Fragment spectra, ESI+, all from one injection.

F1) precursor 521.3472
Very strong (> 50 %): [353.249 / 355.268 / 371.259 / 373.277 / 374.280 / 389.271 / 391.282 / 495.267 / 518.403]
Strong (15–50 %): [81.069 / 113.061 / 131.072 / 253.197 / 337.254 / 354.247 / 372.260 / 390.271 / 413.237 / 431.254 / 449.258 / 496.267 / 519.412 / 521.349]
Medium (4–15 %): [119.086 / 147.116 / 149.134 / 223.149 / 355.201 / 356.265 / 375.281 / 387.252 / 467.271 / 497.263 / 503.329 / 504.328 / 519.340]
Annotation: Ion formula probably C30H49O7+. Elutes at 6.2 min.

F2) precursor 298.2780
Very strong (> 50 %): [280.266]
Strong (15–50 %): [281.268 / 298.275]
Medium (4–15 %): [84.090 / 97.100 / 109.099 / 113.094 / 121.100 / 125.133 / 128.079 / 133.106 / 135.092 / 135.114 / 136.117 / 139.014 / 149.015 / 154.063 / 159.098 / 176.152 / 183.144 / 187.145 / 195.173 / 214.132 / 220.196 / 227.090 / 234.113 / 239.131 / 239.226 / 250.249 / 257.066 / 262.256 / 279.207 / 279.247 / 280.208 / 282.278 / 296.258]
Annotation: Losses from the precursor: H2O to 280.266. By mass alone: 97.100 C7H13+. Elutes at 6.4 min.

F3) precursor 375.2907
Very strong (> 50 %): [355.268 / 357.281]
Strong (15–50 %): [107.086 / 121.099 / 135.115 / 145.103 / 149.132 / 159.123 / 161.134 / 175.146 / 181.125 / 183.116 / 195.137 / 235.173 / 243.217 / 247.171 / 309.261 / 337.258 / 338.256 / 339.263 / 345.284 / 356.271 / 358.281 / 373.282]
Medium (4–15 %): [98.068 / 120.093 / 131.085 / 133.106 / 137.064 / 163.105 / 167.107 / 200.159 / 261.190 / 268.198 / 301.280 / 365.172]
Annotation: The ion is C24H39O3+. Much of the strong signal is not assigned to this ion. Elutes at 6.3 min.

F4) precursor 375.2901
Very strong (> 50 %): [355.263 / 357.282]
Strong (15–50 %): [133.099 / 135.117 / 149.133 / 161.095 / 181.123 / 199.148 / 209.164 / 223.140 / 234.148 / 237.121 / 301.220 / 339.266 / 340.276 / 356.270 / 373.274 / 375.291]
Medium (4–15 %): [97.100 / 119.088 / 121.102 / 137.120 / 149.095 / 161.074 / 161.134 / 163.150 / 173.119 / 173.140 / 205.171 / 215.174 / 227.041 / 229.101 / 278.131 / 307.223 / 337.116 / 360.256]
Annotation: The ion is C24H39O3+. Elutes at 6.2 min.

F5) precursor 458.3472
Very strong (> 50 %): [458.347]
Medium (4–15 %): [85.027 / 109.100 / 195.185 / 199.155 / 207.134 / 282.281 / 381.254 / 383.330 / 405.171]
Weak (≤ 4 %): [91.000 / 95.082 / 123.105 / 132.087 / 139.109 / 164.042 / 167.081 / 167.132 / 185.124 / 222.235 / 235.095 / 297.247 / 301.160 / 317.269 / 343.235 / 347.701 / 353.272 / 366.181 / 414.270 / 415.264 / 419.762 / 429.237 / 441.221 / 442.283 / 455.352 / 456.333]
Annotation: Ion formula probably C25H48NO6+. This scan alone may not settle the call. Elutes at 6.4 min.

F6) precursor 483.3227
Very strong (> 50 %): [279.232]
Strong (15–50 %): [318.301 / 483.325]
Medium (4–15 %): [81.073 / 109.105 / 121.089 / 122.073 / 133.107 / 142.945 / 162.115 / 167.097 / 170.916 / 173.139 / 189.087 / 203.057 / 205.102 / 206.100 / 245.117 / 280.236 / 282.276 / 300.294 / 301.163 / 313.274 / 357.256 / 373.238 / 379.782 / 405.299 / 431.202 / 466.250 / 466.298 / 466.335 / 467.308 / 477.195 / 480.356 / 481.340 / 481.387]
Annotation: Losses from the precursor: NH3 to 466.298. Elutes at 6.2 min.

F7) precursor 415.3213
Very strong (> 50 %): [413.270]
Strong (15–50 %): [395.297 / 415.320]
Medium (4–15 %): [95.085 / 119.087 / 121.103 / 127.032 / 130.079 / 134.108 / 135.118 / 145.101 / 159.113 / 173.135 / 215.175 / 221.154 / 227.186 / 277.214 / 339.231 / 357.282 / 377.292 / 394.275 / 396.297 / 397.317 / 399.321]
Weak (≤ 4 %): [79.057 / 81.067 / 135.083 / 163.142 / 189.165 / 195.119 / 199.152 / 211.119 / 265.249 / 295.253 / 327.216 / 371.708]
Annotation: Ion formula probably C27H43O3+. Much of the strong signal is not assigned to this ion. Elutes at 6.4 min.

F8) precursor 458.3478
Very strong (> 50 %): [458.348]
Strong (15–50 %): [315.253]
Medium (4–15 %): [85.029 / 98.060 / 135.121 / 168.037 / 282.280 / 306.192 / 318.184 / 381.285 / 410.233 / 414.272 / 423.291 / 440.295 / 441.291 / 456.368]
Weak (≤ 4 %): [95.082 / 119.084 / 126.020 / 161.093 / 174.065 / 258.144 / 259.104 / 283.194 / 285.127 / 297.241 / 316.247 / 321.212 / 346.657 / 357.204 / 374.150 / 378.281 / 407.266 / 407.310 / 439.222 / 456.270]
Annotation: Ion formula probably C25H48NO6+. This scan alone may not settle the call. Elutes at 6.4 min.

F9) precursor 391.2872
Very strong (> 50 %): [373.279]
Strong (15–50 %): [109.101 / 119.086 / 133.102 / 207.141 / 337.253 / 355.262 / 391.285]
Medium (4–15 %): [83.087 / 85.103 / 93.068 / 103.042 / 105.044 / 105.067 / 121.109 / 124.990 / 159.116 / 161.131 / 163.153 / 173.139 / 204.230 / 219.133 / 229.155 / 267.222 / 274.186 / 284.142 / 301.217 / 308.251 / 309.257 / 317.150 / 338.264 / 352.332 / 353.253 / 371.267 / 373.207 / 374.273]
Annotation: Ion formula probably C24H39O4+. Elutes at 6.2 min.

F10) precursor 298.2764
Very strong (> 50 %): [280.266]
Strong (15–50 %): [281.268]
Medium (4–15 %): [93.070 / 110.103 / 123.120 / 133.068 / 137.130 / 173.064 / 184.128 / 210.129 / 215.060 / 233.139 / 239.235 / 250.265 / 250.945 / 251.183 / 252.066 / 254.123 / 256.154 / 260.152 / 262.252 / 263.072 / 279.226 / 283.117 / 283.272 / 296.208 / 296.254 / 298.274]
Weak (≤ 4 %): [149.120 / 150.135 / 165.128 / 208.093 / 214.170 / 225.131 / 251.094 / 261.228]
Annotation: Ion formula probably C18H36NO2+. Elutes at 6.4 min.
Annotated peaks: 93.070 C7H9+; 239.235 C16H31O+ loss of C2H5NO; 262.252 C18H32N+ loss of 2 H2O; 280.266 C18H34NO+ loss of H2O; 298.274 C18H36NO2+ precursor

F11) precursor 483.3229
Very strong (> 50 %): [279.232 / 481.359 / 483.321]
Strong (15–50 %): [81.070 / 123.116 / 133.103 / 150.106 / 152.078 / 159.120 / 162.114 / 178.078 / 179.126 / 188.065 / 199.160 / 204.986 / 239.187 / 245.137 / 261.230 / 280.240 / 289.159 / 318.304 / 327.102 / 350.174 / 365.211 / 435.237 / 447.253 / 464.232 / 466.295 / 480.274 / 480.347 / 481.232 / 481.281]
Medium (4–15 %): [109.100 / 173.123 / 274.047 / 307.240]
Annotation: Ion formula probably C22H48N2O7P+. This scan alone may not settle the call. Elutes at 6.2 min.
Annotated peaks: 81.070 C6H9+; 109.100 C8H13+; 123.116 C9H15+; 307.240 C16H36O3P+; 466.295 C22H45NO7P+ loss of NH3; 483.321 C22H48N2O7P+ precursor

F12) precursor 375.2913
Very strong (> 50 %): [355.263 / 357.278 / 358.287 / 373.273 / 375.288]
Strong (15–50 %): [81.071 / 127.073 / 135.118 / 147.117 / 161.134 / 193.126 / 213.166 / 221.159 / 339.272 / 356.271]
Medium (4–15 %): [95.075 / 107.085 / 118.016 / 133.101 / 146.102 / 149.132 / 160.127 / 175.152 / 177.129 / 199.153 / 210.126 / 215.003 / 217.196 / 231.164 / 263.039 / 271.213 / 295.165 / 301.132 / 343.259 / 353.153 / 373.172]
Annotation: Ion formula probably C24H39O3+. Elutes at 6.2 min.

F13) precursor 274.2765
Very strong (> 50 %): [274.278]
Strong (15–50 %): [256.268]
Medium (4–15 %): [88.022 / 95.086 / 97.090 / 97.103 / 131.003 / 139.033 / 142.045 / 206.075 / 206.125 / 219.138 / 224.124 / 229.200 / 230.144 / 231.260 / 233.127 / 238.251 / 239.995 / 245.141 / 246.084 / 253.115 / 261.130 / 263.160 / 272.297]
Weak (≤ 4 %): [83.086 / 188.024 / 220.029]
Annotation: Unassigned. Elutes at 6.3 min.

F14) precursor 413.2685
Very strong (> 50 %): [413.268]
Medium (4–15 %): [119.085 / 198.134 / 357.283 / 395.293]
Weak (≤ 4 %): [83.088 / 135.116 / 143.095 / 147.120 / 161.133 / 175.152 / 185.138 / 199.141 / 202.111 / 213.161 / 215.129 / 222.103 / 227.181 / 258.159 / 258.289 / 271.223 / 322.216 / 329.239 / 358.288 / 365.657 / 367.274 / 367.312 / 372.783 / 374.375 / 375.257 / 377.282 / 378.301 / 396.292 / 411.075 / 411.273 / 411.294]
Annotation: Ion formula probably C24H38NaO4+. This scan alone may not settle the call. Elutes at 6.3 min.

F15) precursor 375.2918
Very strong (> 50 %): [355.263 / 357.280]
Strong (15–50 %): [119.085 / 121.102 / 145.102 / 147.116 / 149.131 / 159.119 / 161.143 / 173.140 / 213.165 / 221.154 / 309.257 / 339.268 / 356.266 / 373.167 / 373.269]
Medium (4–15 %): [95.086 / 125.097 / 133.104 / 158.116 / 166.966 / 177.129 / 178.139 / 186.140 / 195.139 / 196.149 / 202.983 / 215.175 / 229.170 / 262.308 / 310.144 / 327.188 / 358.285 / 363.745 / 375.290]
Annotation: Ion formula probably C24H39O3+. Elutes at 6.3 min.

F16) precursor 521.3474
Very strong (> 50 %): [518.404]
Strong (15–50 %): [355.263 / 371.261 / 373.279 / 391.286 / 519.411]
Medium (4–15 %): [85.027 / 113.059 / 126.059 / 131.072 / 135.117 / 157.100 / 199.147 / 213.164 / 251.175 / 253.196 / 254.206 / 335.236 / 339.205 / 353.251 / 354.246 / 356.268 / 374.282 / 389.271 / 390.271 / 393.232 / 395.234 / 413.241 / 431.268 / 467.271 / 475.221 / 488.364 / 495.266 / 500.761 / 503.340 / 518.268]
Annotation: Ion formula probably C30H49O7+. Much of the strong signal is not assigned to this ion. Elutes at 6.3 min.

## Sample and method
Source: Mus musculus
Acquired on: maXis
Method: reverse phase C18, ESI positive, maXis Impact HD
Antibiotics: none
Health: NASH, obese, no b or t cells
Time: 6 months
Extract: ethanol-water (9:1)
Material: feces
Treatment: high-fat diet
Strain: C57Bl/6
Data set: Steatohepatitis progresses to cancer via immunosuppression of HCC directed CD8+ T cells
